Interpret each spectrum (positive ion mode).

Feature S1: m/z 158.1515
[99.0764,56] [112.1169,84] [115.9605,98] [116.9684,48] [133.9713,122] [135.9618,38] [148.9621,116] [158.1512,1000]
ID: Likely inorganic or metal-containing ion. This scan alone may not settle the call. Observed at 6.8 min.

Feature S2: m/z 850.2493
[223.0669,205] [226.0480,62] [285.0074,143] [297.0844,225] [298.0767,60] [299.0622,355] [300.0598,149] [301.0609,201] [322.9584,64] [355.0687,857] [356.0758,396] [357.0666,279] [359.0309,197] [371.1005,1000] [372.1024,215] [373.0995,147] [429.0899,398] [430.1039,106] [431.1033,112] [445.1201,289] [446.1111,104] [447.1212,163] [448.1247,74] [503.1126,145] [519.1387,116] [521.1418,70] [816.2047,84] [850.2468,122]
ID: Likely siloxane background ion. Observed at 6.8 min.

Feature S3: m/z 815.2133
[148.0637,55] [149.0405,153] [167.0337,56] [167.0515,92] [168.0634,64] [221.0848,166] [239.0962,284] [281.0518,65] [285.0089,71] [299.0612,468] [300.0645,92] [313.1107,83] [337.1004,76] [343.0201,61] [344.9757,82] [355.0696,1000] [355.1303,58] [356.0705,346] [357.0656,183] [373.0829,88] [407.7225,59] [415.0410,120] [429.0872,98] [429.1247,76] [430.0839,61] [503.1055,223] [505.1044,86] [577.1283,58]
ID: Likely siloxane background ion. Observed at 6.8 min.

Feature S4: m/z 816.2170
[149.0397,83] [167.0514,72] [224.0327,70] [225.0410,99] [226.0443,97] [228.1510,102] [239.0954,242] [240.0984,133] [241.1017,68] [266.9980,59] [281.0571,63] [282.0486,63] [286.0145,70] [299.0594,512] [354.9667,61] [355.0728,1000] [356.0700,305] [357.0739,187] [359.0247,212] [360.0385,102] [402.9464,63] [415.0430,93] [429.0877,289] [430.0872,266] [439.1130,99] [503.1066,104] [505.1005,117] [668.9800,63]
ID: Likely siloxane background ion. Observed at 6.8 min.

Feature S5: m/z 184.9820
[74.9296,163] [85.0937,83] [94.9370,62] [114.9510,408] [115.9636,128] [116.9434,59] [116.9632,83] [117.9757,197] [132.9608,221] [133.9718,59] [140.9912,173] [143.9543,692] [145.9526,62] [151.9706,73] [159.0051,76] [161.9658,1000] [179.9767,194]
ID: Likely inorganic or metal-containing ion. Observed at 7.0 min.

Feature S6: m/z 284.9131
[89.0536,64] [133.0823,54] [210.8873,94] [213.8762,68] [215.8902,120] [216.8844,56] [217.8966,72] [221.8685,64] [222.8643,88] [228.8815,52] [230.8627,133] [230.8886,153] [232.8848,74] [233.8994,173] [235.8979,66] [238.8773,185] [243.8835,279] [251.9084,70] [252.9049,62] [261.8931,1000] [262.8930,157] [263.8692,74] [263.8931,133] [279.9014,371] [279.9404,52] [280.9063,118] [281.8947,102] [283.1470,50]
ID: Likely inorganic or metal-containing ion. This scan alone may not settle the call. Observed at 7.0 min.

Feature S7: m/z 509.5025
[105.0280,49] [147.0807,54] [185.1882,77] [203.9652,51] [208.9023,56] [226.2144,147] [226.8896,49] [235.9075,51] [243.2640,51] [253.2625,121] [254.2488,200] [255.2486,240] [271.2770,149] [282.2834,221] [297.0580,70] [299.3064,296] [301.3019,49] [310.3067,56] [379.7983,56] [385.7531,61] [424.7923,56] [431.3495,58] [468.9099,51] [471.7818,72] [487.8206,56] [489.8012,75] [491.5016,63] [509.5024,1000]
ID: Composition C32H65N2O2+; not identified further. This scan alone may not settle the call. Observed at 7.0 min.

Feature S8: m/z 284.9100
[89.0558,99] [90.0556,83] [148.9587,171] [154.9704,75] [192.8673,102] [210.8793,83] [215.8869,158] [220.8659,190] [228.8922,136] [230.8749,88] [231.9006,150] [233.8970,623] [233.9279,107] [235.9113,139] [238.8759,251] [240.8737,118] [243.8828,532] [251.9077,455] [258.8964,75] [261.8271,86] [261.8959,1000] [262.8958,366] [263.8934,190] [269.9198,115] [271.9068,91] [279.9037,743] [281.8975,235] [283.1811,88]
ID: Likely inorganic or metal-containing ion. This scan alone may not settle the call. Observed at 7.1 min.

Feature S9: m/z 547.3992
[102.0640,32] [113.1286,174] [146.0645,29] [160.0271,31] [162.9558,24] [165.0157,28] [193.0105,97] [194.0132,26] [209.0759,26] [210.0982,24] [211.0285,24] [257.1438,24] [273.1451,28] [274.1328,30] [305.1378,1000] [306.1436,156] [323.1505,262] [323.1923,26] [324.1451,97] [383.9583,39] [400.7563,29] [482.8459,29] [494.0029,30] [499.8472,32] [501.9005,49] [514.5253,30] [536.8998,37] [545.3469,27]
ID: Ion C33H55O6+, likely [M+H]+ of C33H54O6; structure open. Observed at 7.2 min.
Possible structures for C33H54O6 [M+H]+ (probability): Tris(2-ethylhexyl)trimellitate, CCCCC(CC)COC(=O)c1ccc(C(=O)OCC(CC)CCCC)c(C(=O)OCC(CC)CCCC)c1 30%; trioctyl benzene-1,2,4-tricarboxylate, CCCCCCCCOC(=O)c1ccc(C(=O)OCCCCCCCC)c(C(=O)OCCCCCCCC)c1 14%; tris(6-methylheptyl) benzene-1,2,4-tricarboxylate, CC(C)CCCCCOC(=O)c1ccc(C(=O)OCCCCCC(C)C)c(C(=O)OCCCCCC(C)C)c1 9%; trioctan-2-yl benzene-1,2,4-tricarboxylate, CCCCCCC(C)OC(=O)c1ccc(C(=O)OC(C)CCCCCC)c(C(=O)OC(C)CCCCCC)c1 4%; none of these 43%
Peaks: 193.0105: C9H5O5+; 305.1378: C17H21O5+; 323.1505: C17H23O6+

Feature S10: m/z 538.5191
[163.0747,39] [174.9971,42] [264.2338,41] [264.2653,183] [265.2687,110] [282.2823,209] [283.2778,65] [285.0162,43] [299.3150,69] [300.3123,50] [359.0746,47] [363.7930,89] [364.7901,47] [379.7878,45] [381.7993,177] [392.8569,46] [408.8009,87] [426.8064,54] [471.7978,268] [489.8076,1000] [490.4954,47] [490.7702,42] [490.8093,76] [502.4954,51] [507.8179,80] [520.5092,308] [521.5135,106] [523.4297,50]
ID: Best ion formula, uncertain: C34H68NO3+. Much of the strong signal is not assigned to this ion. Observed at 7.2 min.

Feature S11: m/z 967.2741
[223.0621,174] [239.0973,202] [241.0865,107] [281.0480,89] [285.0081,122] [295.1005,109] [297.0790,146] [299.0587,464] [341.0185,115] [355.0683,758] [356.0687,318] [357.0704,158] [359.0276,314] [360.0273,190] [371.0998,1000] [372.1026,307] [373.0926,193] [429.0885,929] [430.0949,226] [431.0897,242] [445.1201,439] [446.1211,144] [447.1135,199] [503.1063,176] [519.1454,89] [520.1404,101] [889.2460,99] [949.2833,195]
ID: Likely siloxane background ion. Observed at 7.3 min.

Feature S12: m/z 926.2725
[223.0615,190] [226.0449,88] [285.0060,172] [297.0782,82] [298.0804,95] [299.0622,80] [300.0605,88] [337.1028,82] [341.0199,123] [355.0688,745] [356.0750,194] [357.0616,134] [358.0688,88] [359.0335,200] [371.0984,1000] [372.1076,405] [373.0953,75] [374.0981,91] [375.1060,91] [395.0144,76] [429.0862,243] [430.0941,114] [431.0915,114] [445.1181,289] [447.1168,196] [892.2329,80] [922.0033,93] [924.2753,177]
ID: Likely siloxane background ion. Observed at 7.3 min.

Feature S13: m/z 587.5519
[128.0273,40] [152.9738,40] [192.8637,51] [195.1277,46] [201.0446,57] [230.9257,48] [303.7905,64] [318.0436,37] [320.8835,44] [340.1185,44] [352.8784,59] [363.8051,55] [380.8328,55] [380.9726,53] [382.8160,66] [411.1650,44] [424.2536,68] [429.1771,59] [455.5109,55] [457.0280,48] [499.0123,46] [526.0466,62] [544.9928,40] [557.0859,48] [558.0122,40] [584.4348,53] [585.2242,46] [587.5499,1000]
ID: Composition C36H72N2NaO2+; not identified further. This ion alone may not settle the call. Observed at 7.4 min.

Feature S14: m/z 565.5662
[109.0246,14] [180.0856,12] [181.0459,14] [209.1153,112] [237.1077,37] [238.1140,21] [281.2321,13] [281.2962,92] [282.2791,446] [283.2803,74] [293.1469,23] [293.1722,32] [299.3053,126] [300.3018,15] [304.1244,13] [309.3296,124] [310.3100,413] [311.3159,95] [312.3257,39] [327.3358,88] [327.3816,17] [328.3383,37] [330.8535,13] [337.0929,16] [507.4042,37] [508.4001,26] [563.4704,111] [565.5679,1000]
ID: [M+H]+ of C36H72N2O2; probably N-[2-(hexadecanoylamino)ethyl]octadecanamide, CCCCCCCCCCCCCCCCCC(=O)NCCNC(=O)CCCCCCCCCCCCCCC or a near isomer. Observed at 7.4 min.
Possible structures for C36H72N2O2 [M+H]+ (probability): N-[2-(hexadecanoylamino)ethyl]octadecanamide, CCCCCCCCCCCCCCCCCC(=O)NCCNC(=O)CCCCCCCCCCCCCCC 71%; none of these 29%
Peaks: 281.2962: C18H37N2+; 282.2791: C18H36NO+; 299.3053: C18H39N2O+; 310.3100: C20H40NO+; 312.3257: C20H42NO+; 327.3358: C20H43N2O+; 565.5679: C36H73N2O2+ (precursor)

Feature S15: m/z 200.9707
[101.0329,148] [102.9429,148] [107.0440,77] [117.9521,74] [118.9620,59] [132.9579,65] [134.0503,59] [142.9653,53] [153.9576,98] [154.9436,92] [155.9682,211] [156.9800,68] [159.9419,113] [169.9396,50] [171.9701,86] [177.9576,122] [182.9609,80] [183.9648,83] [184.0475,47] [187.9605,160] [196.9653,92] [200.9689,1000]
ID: Likely inorganic or metal-containing ion. This scan alone may not settle the call. Observed at 7.4 min.

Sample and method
Source: Homo sapiens
Mass spectrometer: maXis
Material: urine
Clinical group: healthy
Data set: DrugMetabolism
Repository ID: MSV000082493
